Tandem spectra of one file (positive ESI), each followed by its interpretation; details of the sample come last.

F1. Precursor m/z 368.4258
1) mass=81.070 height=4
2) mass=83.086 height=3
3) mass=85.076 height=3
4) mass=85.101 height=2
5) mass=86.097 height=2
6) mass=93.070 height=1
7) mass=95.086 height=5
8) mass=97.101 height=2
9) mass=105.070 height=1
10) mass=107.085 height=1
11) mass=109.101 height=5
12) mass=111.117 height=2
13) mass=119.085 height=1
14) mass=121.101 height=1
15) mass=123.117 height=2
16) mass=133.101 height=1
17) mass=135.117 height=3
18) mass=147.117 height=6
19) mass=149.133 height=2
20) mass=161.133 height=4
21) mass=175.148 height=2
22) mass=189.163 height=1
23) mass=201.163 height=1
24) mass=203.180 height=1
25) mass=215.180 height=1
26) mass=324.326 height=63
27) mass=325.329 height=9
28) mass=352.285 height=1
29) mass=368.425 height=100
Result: Low-mass fragments fit 161.133 C12H17+, 147.117 C11H15+, 109.101 C8H13+, 95.086 C7H11+, 81.070 C6H9+. Observed at 507 s.

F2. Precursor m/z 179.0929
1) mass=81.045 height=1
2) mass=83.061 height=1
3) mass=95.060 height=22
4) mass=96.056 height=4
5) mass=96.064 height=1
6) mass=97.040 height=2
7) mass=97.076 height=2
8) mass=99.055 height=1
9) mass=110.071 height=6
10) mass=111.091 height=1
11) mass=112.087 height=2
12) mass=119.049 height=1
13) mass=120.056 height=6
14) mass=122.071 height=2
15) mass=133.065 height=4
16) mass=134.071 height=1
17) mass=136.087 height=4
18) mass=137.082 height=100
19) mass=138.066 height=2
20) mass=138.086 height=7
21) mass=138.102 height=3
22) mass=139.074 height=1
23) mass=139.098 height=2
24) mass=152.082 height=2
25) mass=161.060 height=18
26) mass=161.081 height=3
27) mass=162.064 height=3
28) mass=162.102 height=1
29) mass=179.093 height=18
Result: Likely formula C8H10N4O ([M+H]+, ion C8H11N4O+). Observed at 498 s.
Assigned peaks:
95.060: C5H7N2+ loss of C3H4N2O
96.056: C4H6N3+ loss of C4H5NO
110.071: C5H8N3+ loss of C3H3NO
120.056: C6H6N3+ loss of C2H5NO
137.082: C6H9N4+ loss of C2H2O
179.093: C8H11N4O+ precursor

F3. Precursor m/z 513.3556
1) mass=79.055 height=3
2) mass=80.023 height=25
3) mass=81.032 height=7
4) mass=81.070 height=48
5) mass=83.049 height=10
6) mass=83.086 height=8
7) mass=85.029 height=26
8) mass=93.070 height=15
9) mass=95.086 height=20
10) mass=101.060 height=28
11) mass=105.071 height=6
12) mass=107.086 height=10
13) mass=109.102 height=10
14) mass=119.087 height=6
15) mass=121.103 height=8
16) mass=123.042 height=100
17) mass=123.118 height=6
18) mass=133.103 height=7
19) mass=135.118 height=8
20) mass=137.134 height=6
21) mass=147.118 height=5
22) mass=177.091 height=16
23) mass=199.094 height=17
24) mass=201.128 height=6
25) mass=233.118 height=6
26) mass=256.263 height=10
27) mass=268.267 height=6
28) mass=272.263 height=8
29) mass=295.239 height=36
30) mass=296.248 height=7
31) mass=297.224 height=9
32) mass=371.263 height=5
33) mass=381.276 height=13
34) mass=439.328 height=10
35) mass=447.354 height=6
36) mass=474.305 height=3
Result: Likely formula C30H50O5 ([M+Na]+, ion C30H50NaO5+). Observed at 499 s.
Assigned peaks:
81.032: C3H6NaO+
81.070: C6H9+
83.049: C5H7O+
83.086: C6H11+
85.029: C4H5O2+
93.070: C7H9+
95.086: C7H11+
101.060: C5H9O2+
107.086: C8H11+
123.042: C5H8NaO2+
177.091: C11H13O2+
199.094: C8H16NaO4+
201.128: C14H17O+
233.118: C14H17O3+
381.276: C24H38NaO2+ loss of C6H12O3

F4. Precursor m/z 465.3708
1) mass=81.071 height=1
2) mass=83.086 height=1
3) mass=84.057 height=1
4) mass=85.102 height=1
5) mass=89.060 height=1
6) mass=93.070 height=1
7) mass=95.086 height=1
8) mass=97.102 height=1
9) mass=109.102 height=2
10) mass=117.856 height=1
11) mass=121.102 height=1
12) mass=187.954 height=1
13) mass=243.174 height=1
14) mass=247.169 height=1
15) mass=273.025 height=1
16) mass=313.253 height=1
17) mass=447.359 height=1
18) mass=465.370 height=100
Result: Likely formula C30H50O2 ([M+Na]+, ion C30H50NaO2+). Another ion of the same compound would help confirm this. Observed at 509 s.
Assigned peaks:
81.071: C6H9+
83.086: C6H11+
85.102: C6H13+
93.070: C7H9+
95.086: C7H11+
97.102: C7H13+
109.102: C8H13+
243.174: C17H23O+
247.169: C16H23O2+
313.253: C22H33O+ loss of C8H17NaO
447.359: C30H48NaO+ loss of H2O
465.370: C30H50NaO2+ precursor

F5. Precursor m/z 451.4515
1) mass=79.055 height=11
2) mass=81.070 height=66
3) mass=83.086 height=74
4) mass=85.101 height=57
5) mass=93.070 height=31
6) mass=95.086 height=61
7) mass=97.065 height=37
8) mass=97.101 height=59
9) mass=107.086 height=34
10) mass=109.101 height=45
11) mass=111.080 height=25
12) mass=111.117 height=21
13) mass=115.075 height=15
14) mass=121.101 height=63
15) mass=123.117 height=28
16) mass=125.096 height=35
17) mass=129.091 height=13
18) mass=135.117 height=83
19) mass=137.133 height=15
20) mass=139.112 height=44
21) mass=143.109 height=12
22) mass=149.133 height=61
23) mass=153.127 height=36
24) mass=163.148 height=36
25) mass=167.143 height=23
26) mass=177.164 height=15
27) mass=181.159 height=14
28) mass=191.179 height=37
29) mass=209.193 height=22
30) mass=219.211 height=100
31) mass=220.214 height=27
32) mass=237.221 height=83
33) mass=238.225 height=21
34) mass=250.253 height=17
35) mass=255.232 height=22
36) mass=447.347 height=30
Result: Tentative composition C30H59O2+. Observed at 516 s.
Assigned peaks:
79.055: C6H7+
81.070: C6H9+
83.086: C6H11+
85.101: C6H13+
93.070: C7H9+
95.086: C7H11+
97.065: C6H9O+
97.101: C7H13+
107.086: C8H11+
109.101: C8H13+
111.080: C7H11O+
111.117: C8H15+
115.075: C6H11O2+
125.096: C8H13O+
129.091: C7H13O2+
137.133: C10H17+
139.112: C9H15O+
149.133: C11H17+
153.127: C10H17O+
163.148: C12H19+
167.143: C11H19O+
177.164: C13H21+
181.159: C12H21O+
191.179: C14H23+
219.211: C16H27+
237.221: C16H29O+
255.232: C16H31O2+ loss of C14H28

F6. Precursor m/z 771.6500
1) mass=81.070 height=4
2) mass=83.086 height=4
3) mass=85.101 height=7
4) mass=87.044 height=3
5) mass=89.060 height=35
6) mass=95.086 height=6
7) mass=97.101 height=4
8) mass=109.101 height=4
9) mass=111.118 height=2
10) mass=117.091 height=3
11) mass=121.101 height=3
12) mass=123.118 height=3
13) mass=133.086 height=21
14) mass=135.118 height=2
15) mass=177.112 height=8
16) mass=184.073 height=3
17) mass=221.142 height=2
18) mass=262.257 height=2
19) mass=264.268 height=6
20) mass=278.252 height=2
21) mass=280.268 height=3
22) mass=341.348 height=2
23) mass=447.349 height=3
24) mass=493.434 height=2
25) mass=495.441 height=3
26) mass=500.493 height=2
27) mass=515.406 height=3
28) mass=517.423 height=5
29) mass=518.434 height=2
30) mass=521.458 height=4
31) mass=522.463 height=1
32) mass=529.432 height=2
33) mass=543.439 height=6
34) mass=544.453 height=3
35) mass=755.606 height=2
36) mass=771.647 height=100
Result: Tentative composition C47H88NaO6+. Observed at 512 s.
Assigned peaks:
81.070: C6H9+
83.086: C6H11+
85.101: C6H13+
87.044: C4H7O2+
95.086: C7H11+
97.101: C7H13+
109.101: C8H13+
117.091: C6H13O2+
447.349: C28H47O4+
515.406: C31H56NaO4+
521.458: C33H61O4+
543.439: C33H60NaO4+
771.647: C47H88NaO6+ precursor

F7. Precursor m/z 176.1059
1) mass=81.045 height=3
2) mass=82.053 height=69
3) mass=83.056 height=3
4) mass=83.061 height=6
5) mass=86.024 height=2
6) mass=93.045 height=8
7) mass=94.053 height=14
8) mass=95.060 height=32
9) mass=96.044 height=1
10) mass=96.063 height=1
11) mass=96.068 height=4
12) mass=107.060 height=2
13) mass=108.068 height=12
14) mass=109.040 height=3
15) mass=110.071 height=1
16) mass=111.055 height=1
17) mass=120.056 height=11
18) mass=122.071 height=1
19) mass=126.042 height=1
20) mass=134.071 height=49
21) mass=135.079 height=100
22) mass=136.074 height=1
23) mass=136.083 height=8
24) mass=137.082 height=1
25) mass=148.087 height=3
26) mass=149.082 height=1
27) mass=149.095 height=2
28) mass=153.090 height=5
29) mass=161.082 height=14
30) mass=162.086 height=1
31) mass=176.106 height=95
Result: No confident match or formula. Observed at 504 s.

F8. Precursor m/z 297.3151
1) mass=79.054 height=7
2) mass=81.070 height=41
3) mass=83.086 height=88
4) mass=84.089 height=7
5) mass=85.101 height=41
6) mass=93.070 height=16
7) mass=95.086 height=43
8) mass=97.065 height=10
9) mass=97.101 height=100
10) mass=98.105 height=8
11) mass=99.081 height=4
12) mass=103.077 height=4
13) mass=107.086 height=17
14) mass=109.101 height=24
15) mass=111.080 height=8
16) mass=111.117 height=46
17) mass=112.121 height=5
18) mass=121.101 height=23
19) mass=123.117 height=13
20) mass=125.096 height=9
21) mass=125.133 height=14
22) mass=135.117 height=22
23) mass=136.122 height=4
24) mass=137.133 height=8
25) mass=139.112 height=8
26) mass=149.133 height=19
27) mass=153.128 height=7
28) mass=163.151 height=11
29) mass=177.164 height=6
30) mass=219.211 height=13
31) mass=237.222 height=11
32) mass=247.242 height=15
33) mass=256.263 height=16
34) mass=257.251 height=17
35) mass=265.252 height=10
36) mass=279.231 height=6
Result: Tentative composition C20H41O+. Observed at 517 s.
Assigned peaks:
81.070: C6H9+
83.086: C6H11+
85.101: C6H13+
95.086: C7H11+
97.101: C7H13+
109.101: C8H13+ loss of C12H28O
111.117: C8H15+ loss of C12H26O
125.133: C9H17+ loss of C11H24O
137.133: C10H17+ loss of C10H24O

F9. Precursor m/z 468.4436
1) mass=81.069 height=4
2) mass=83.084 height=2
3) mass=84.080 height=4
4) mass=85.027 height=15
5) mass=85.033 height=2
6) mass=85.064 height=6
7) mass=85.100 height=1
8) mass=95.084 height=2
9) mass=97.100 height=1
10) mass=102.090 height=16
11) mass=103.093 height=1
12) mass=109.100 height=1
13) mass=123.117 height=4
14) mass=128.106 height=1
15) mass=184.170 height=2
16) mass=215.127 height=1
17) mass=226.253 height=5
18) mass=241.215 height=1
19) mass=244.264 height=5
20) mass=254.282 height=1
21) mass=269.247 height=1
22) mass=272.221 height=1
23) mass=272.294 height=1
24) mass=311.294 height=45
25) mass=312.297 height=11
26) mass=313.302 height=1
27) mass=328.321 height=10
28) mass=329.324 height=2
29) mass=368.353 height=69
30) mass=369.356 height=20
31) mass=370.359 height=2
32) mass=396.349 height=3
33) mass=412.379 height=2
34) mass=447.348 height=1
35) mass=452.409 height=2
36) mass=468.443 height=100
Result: [M+H]+ of C29H57NO3; a weak lead is CCCCCCCCCCCCCCCCCC(=O)OCCN1C(C)(C)CC(O)CC1(C)C or something close to it. Class: Fatty Acyls. Observed at 500 s.
Chance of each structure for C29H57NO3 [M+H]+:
CCCCCCCCCCCCCCCCCC(=O)OCCN1C(C)(C)CC(O)CC1(C)C (0.60)
none of these (0.40)
Assigned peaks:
226.253: C15H32N+
244.264: C15H34NO+
311.294: C20H39O2+ loss of C9H19NO
328.321: C20H42NO2+ loss of C9H16O
368.353: C23H46NO2+ loss of C6H12O
468.443: C29H58NO3+ precursor

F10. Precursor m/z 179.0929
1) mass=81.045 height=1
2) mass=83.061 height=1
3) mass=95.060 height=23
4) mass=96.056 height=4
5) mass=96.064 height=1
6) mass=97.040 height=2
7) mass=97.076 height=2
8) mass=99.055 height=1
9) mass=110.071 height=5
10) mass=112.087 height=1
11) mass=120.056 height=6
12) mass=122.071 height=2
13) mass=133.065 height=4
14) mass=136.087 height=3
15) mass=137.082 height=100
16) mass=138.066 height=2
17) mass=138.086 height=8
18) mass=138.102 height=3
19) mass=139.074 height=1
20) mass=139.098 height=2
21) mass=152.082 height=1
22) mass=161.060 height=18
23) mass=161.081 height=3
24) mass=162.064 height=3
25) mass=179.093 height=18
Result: Likely formula C8H10N4O ([M+H]+, ion C8H11N4O+). Observed at 504 s.
Assigned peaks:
95.060: C5H7N2+ loss of C3H4N2O
96.056: C4H6N3+ loss of C4H5NO
110.071: C5H8N3+ loss of C3H3NO
120.056: C6H6N3+ loss of C2H5NO
137.082: C6H9N4+ loss of C2H2O
179.093: C8H11N4O+ precursor

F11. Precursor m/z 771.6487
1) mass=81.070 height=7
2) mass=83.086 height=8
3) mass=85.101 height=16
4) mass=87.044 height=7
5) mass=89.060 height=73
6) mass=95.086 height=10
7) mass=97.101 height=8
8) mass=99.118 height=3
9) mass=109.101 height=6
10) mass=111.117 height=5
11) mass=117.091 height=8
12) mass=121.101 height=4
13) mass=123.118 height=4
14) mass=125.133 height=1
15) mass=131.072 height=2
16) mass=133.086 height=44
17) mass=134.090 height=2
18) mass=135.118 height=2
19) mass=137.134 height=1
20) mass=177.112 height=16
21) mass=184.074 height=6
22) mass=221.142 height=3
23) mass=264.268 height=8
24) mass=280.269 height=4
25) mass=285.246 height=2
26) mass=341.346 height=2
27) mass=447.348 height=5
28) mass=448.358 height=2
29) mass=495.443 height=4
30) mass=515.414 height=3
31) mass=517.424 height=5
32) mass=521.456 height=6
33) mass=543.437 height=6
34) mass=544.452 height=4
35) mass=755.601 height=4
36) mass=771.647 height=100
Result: Tentative composition C47H88NaO6+. Observed at 506 s.
Assigned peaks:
81.070: C6H9+
83.086: C6H11+
85.101: C6H13+
87.044: C4H7O2+
95.086: C7H11+
97.101: C7H13+
109.101: C8H13+
111.117: C8H15+
117.091: C6H13O2+
447.348: C28H47O4+
495.443: C31H59O4+
543.437: C33H60NaO4+
771.647: C47H88NaO6+ precursor

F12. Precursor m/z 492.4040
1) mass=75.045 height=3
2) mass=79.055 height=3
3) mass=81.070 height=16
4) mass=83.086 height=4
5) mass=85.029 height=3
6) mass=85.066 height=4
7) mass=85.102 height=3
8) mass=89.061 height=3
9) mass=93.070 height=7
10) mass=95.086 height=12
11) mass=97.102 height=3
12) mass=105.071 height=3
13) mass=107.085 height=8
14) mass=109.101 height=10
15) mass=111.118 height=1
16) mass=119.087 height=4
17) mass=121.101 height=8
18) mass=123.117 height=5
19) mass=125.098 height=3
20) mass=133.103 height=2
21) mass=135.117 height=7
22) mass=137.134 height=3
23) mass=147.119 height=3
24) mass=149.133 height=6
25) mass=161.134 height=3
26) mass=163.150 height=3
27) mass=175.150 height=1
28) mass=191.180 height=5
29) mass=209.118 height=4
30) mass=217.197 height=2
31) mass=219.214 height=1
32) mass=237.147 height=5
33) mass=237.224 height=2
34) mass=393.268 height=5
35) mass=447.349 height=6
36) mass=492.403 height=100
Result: Likely formula C30H50O4 ([M+NH4]+, ion C30H54NO4+). Class: Prenol lipids. Observed at 499 s.
Chance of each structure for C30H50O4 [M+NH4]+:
eichlerianic acid, C=C(C)C1CCC2(C)C(CCC3C(C4(C)CCC(C(C)(C)O)O4)CCC32C)C1(C)CCC(=O)O (0.34)
CC(C)=CCCC(C)=CCCC(C)=CCCC=C(C)CC=CC1(C)CCC(C(C)(C)OO)OO1 (0.05)
C=C(C)C(=O)CCC(C)(O)C1CCC2(C)C1C(O)CC1C3(C)CCC(O)C(C)(C)C3CCC12C (0.05)
none of these (0.56)
Assigned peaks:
75.045: C3H7O2+
79.055: C6H7+
81.070: C6H9+
83.086: C6H11+
85.029: C4H5O2+
85.066: C5H9O+
85.102: C6H13+
93.070: C7H9+
95.086: C7H11+
105.071: C8H9+
107.085: C8H11+
109.101: C8H13+
111.118: C8H15+
149.133: C11H17+
191.180: C14H23+
209.118: C12H17O3+
447.349: C28H47O4+ loss of C2H7N
492.403: C30H54NO4+ precursor

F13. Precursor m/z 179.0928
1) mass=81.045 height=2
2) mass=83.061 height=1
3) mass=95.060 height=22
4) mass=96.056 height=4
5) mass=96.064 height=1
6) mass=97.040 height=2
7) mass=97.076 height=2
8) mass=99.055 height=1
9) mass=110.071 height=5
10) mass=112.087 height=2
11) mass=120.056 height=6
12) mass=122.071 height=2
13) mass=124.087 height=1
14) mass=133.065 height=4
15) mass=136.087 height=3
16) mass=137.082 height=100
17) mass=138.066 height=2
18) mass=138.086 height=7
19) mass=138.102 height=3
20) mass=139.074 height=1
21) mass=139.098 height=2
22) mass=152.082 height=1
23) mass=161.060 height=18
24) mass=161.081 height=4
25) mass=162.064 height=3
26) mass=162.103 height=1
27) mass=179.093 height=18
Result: Likely formula C8H10N4O ([M+H]+, ion C8H11N4O+). Observed at 516 s.
Assigned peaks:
95.060: C5H7N2+ loss of C3H4N2O
96.056: C4H6N3+ loss of C4H5NO
110.071: C5H8N3+ loss of C3H3NO
120.056: C6H6N3+ loss of C2H5NO
137.082: C6H9N4+ loss of C2H2O
179.093: C8H11N4O+ precursor

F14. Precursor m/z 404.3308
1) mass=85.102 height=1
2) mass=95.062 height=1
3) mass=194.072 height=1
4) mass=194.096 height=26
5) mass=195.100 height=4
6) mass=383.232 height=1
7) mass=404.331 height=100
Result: Candidate ion formulas, none certain: C29H42N+ 0.65. If right, neutral C29H41N, [M+H]+. Observed at 501 s.

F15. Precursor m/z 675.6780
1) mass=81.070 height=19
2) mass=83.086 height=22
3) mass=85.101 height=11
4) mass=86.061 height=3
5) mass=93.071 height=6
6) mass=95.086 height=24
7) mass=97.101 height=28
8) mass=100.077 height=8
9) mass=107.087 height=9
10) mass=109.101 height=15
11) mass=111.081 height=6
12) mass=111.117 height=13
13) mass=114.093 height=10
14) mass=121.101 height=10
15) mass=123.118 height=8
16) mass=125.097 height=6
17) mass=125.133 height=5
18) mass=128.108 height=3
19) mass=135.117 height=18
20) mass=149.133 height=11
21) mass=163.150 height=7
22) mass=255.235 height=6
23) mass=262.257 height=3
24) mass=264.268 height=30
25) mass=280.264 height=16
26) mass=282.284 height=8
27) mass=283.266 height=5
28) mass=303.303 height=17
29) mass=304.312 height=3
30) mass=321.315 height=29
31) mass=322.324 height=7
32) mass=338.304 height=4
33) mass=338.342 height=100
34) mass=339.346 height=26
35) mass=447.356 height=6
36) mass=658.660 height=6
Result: A weak lead: FA 22:1 amide, C22H43NO, [2M+H]+. Another ion of the same compound would help confirm this. Observed at 514 s.
Assigned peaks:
81.070: C6H9+
83.086: C6H11+
85.101: C6H13+
93.071: C7H9+
95.086: C7H11+
97.101: C7H13+
109.101: C8H13+
111.081: C7H11O+
111.117: C8H15+
125.133: C9H17+
149.133: C11H17+
264.268: C18H34N+
280.264: C18H34NO+
303.303: C22H39+
321.315: C22H41O+
338.342: C22H44NO+

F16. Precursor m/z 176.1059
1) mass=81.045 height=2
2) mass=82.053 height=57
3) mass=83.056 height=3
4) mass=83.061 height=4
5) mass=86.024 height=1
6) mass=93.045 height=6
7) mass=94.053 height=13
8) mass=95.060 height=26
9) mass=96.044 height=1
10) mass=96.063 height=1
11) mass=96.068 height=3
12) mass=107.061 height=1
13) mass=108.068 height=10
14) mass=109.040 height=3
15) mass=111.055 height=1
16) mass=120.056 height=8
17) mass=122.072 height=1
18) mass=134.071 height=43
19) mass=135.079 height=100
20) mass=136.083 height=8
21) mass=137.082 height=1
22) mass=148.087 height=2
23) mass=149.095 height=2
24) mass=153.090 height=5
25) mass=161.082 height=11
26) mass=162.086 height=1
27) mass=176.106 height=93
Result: Not annotated. Observed at 515 s.

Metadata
The study covers: Homo sapiens, Propionibacterium acnes
Acquired on: Q Exactive
Preparation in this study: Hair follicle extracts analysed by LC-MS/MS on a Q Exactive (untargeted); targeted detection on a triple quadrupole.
Project: hair follicles propimycin detection
